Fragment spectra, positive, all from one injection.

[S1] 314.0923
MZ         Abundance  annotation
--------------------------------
70.0651    7.1        C4H8N+
84.0446    5.0        C4H6NO+
97.0287    48.3       C5H5O2+
128.1067   7.8        C7H14NO+
132.0654   3.9
136.0617   100.0      C5H6N5+
137.0457   44.2       C5H5N4O+
143.0162   3.6
160.0608   3.3
164.0576   4.7        C6H6N5O+
179.0372   4.7        C6H11O4S+
217.1189   3.3
228.9707   3.2
296.0815   6.7        C11H14N5O3S+ loss of H2O
314.0923   16.0       C11H16N5O4S+ (precursor)
ID: Ion C11H16N5O4S+, likely [M+H]+ of C11H15N5O4S; structure open. Class: 5'-deoxyribonucleosides. Confidence 0.94. Observed at 129 s.
Structure candidates for C11H15N5O4S [M+H]+, most likely first: 5'-Deoxy-5'-(methylsulfinyl)adenosine, C[S+]([O-])CC1OC(n2cnc3c(N)ncnc32)C(O)C1O (0.30); something else (0.70)

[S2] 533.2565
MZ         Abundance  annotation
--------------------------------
82.0652    4.5        C5H8N+
116.0709   25.0       C5H10NO2+
128.0707   43.4       C6H10NO2+
129.0659   4.7        C5H9N2O2+
144.0657   18.0       C6H10NO3+
173.0921   29.4       C7H13N2O3+
199.1076   10.7       C9H15N2O3+
211.1076   4.5        C10H15N2O3+
239.1029   100.0
244.1297   4.7        C10H18N3O4+
262.1399   20.3       C10H20N3O5+
284.1243   22.1       C12H18N3O5+
301.1512   6.9
328.1508   24.7       C14H22N3O6+
390.1974   6.2        C15H28N5O7+
427.1823   18.5       C18H27N4O8+
516.2297   19.9       C21H34N5O10+ loss of NH3
533.2560   15.5       C21H37N6O10+ (precursor)
ID: Ion C21H37N6O10+, likely [M+H]+ of C21H36N6O10; structure open. Confidence 0.75. Observed at 131 s.

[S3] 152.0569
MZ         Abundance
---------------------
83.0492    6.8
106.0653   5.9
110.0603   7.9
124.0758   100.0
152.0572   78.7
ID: Composition C5H6N5O+; not identified further. Observed at 133 s.

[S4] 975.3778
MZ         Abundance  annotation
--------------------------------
84.0448    6.3        C4H6NO+
96.0444    3.3
98.0604    4.7        C5H8NO+
126.0550   35.8       C6H8NO2+
138.0549   90.4       C7H8NO2+
144.0656   13.3       C6H10NO3+
168.0656   40.9       C8H10NO3+
186.0760   34.9       C8H12NO4+
204.0867   100.0      C8H14NO5+
222.0972   15.1       C8H16NO6+
276.1084   20.8       C11H18NO7+
479.1866   18.0
ID: [M+H]+ of C38H62N4O25; a weak lead is CC(=O)NC1C(O)OC(CO)C(OC2OC(CO)C(OC3OC(CO)C(OC4OC(CO)C(O)C(OC(C)C(=O)O)C4NC(C)=O)C(O)C3NC(C)=O)C(OC(C)C(=O)O)C2NC(C)=O)C1O or something close to it. Class: Organooxygen compounds. Confidence 0.51. Observed at 136 s.
Structure candidates for C38H62N4O25 [M+H]+, most likely first: CC(=O)NC1C(O)OC(CO)C(OC2OC(CO)C(OC3OC(CO)C(OC4OC(CO)C(O)C(OC(C)C(=O)O)C4NC(C)=O)C(O)C3NC(C)=O)C(OC(C)C(=O)O)C2NC(C)=O)C1O (0.25); opyranose, CC(=O)NC1C(OC2C(CO)OC(OC3C(CO)OC(OC4C(CO)OC(O)C(NC(C)=O)C4OC(C)C(=O)O)C(NC(C)=O)C3O)C(NC(C)=O)C2OC(C)C(=O)O)OC(CO)C(O)C1O (0.20); CC(=O)NC1C(O)OC(CO)C(OC2OC(CO)C(OC3OC(CO)C(OC4OC(CO)C(O)C(OC(=O)C(C)O)C4NC(C)=O)C(O)C3NC(C)=O)C(OC(=O)C(C)O)C2NC(C)=O)C1O (0.09); something else (0.46)

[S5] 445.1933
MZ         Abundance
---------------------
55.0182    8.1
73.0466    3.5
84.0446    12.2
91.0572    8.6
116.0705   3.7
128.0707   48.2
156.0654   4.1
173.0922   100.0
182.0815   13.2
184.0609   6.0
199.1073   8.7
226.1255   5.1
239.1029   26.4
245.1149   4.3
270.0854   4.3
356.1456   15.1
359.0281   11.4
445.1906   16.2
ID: Small ions: 173.0922 C7H13N2O3+, 84.0446 C4H6NO+, 55.0182 C3H3O+. Formula candidates: C18H29N4O9+ (score 0.13, explains 80%). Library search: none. Observed at 134 s.

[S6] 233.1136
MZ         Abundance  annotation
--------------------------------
70.0652    17.7       C4H8N+
128.0708   27.8       C6H10NO2+
128.1071   100.0      C7H14NO+
129.0785   6.6
142.0864   25.0       C7H12NO2+ loss of C2H5NO3
157.1098   7.8
233.1137   5.0        C9H17N2O5+ (precursor)
ID: Tentative composition C9H17N2O5+. Confidence 0.61. Observed at 130 s.
Structure candidates for C9H16N2O5 [M+H]+, most likely first: 4-nitrooxybutyl (2S)-pyrrolidine-2-carboxylate, O=C(OCCCCO[N+](=O)[O-])C1CCCN1 (0.10); something else (0.90)

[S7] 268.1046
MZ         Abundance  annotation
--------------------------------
136.0617   100.0      C5H6N5+
152.0568   40.0       C5H6N5O+
268.1031   10.2       C10H14N5O4+ (precursor)
ID: Likely Adenosine, Nc1ncnc2c1ncn2C1OC(CO)C(O)C1O or a close isomer (C10H13N5O4, [M+H]+). Confidence 0.83. Observed at 135 s.
Structure candidates for C10H13N5O4 [M+H]+, most likely first: Adenosine, Nc1ncnc2c1ncn2C1OC(CO)C(O)C1O (0.41); something else (0.59)

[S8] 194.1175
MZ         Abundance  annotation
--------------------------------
58.0653    12.6       C3H8N+
107.0494   1.7        C7H7O+ loss of C4H9NO
135.0440   37.8       C8H7O2+ loss of C3H9N
194.1174   100.0      C11H16NO2+ (precursor)
ID: [M]+ of C11H16NO2; a weak lead is (4-carboxyphenyl)methyl-trimethylazanium, C[N+](C)(C)Cc1ccc(C(=O)O)cc1 or something close to it. Confidence 0.52. Observed at 131 s.
Structure candidates for C11H16NO2 [M]+, most likely first: (4-carboxyphenyl)methyl-trimethylazanium, C[N+](C)(C)Cc1ccc(C(=O)O)cc1 (0.35); (3-carboxyphenyl)methyl-trimethylazanium, C[N+](C)(C)Cc1cccc(C(=O)O)c1 (0.06); something else (0.59)

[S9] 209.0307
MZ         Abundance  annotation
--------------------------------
93.0085    1.0
120.0194   2.9
150.0633   2.0
164.0090   1.6
181.0355   30.2       C6H5N4O3+ loss of CO
182.0195   10.1       C6H4N3O4+ loss of HCN
209.0306   100.0      C7H5N4O4+ (precursor)
ID: [M+H]+ of C7H4N4O4; a weak lead is 2,4-dihydroxy-6-pteridinecarboxylic acid, O=C(O)c1cnc2[nH]c(=O)[nH]c(=O)c2n1 or something close to it. Class: Pteridines and derivatives. Confidence 0.51. Observed at 132 s.
Structure candidates for C7H4N4O4 [M+H]+, most likely first: 2,4-dihydroxy-6-pteridinecarboxylic acid, O=C(O)c1cnc2[nH]c(=O)[nH]c(=O)c2n1 (0.41); 2,4-dioxo-1H-pteridine-7-carboxylic acid, O=C(O)c1cnc2c(=O)[nH]c(=O)[nH]c2n1 (0.21); 4,7-dioxo-3,8-dihydropteridine-6-carboxylic acid, O=C(O)c1nc2c(=O)[nH]cnc2[nH]c1=O (0.04); something else (0.34)

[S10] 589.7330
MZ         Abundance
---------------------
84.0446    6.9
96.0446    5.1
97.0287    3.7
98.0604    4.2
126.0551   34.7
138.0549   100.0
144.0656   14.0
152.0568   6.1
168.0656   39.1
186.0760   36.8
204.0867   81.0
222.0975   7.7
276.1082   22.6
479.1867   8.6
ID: Small ions: 144.0656 C6H10NO3+, 84.0446 C4H6NO+. No confident formula. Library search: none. Observed at 136 s.

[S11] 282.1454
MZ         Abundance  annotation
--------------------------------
60.0810    11.9       C3H10N+
161.0710   7.3        C9H9N2O+
179.0814   100.0      C9H11N2O2+
195.0761   3.3
223.0716   5.4        C10H11N2O4+ loss of C3H9N
238.1552   26.6       C12H20N3O2+ loss of CO2
282.1451   18.5       C13H20N3O4+ (precursor)
ID: Tentative composition C13H20N3O4+. Confidence 0.67. Observed at 137 s.

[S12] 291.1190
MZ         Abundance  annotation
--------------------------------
84.0445    14.1       C4H6NO+
102.0553   29.0       C4H8NO2+
116.0708   57.1       C5H10NO2+
130.0499   23.9       C5H8NO3+
144.0656   23.2       C6H10NO3+
148.0604   100.0      C5H10NO4+
ID: [M+H]+ of C11H18N2O7; a weak lead is CC(O)C(=O)NC(C)C(=O)NC(CCC(=O)O)C(=O)O or something close to it. Class: Carboxylic acids and derivatives. Confidence 0.69. Observed at 139 s.
Structure candidates for C11H18N2O7 [M+H]+, most likely first: CC(O)C(=O)NC(C)C(=O)NC(CCC(=O)O)C(=O)O (0.69); something else (0.31)

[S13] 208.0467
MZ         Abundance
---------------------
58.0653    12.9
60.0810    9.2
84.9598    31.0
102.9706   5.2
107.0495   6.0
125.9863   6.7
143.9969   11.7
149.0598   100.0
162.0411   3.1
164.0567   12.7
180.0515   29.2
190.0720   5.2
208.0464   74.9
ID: Composition C7H6N5O3+; not identified further. Observed at 137 s.

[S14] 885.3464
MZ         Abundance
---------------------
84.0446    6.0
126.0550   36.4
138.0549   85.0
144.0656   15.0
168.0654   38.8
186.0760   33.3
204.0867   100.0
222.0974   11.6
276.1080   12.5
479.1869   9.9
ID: Small ions: 144.0656 C6H10NO3+, 84.0446 C4H6NO+. No confident formula. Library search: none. Observed at 133 s.

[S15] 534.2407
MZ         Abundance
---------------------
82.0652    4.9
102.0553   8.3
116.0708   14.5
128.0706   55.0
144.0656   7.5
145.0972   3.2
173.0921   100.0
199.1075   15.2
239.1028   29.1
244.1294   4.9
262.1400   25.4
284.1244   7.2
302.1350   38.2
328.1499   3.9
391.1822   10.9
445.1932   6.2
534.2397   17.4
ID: Small ions: 173.0921 C7H13N2O3+, 144.0656 C6H10NO3+, 116.0708 C5H10NO2+, 102.0553 C4H8NO2+. No confident formula. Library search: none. Observed at 134 s.

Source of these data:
Organism listed for the study: Cyanobacteria
Acquired on: Q Exactive
Preparation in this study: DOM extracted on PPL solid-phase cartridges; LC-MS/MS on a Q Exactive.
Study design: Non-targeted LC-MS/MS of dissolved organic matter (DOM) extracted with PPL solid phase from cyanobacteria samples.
Material: dissolved organic matter PPL extract
Extract: PPL solid phase extraction
Study: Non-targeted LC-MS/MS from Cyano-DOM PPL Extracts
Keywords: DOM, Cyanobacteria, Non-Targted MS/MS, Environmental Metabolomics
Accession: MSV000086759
